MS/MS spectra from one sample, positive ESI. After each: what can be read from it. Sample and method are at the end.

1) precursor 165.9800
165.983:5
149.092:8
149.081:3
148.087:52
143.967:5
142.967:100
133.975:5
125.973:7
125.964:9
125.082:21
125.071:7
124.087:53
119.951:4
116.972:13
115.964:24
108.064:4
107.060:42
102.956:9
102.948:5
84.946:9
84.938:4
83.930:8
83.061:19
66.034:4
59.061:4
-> Reads as inorganic or metal-containing ion. This scan alone may not settle the call. RT 5.9 min.

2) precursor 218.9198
154.974:9
153.937:15
135.926:11
90.977:27
82.945:100 <CHCl2+>
80.948:4
-> Ion formula probably C3HCl2F3NaO2+. RT 5.9 min.
Possible structures for C3HCl2F3O2 [M+Na]+ (probability): dichloromethyl 2,2,2-trifluoroacetate, O=C(OC(Cl)Cl)C(F)(F)F 0.36; other 0.64

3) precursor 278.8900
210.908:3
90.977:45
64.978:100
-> Reads as inorganic or metal-containing ion. RT 5.9 min.

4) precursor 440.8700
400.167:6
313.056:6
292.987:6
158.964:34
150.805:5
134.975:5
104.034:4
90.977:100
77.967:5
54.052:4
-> Reads as inorganic or metal-containing ion. RT 6.0 min.

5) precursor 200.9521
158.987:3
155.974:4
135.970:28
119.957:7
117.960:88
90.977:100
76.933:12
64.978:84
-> Reads as inorganic or metal-containing ion. RT 6.0 min.

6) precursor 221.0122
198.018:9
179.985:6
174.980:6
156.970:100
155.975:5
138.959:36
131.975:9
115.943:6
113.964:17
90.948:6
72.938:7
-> Reads as inorganic or metal-containing ion. RT 6.0 min.

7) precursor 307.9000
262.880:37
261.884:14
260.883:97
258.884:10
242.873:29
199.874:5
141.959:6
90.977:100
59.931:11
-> Reads as inorganic or metal-containing ion. RT 6.0 min.

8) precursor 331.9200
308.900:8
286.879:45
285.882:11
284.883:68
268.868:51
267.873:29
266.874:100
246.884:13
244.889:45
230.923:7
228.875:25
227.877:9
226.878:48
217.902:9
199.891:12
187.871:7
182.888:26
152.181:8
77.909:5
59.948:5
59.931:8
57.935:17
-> Reads as inorganic or metal-containing ion. RT 6.1 min.

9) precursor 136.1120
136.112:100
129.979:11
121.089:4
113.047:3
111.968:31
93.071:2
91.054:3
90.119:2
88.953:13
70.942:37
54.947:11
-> Ion formula probably C9H14N+. RT 6.3 min.

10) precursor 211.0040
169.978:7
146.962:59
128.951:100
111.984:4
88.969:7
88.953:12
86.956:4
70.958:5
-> Reads as inorganic or metal-containing ion. RT 6.3 min.

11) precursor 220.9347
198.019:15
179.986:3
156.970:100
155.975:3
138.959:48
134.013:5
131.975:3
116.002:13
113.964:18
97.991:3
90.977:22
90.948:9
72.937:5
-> Reads as inorganic or metal-containing ion. RT 6.3 min.

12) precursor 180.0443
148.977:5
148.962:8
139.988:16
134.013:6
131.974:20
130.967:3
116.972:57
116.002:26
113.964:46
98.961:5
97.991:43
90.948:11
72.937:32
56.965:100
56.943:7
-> Probably not a sample metabolite as such: calcium adduct ion, CaC6H10N3O+. This scan alone may not settle the call. RT 6.3 min.

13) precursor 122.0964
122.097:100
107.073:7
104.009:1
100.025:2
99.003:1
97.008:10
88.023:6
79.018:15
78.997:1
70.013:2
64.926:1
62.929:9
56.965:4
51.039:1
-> Likely formula C8H11N ([M+H]+, ion C8H12N+). RT 6.7 min.

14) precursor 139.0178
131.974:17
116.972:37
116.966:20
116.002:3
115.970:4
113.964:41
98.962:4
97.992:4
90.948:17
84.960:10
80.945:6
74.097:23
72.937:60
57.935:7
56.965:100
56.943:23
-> Reads as inorganic or metal-containing ion. RT 6.8 min.

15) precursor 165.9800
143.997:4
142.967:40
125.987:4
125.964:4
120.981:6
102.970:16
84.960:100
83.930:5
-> Reads as inorganic or metal-containing ion. RT 7.0 min.

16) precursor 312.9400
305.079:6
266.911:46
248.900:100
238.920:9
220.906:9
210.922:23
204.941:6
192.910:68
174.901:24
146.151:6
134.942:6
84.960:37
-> Reads as inorganic or metal-containing ion. RT 7.3 min.

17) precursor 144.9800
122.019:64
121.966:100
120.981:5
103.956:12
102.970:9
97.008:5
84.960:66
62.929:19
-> Reads as inorganic or metal-containing ion. RT 7.6 min.

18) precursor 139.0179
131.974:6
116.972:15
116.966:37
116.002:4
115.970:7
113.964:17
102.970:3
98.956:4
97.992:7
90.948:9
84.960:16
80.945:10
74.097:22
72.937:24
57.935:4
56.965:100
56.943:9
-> Reads as inorganic or metal-containing ion. RT 7.8 min.

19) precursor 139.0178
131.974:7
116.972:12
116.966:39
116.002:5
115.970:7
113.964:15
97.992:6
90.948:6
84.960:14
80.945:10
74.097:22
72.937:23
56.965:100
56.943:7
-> Reads as inorganic or metal-containing ion. RT 8.3 min.

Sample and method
MS platform: Q Exactive
Run details: run type: blank
Project: ONR Primary - Rat - fecal
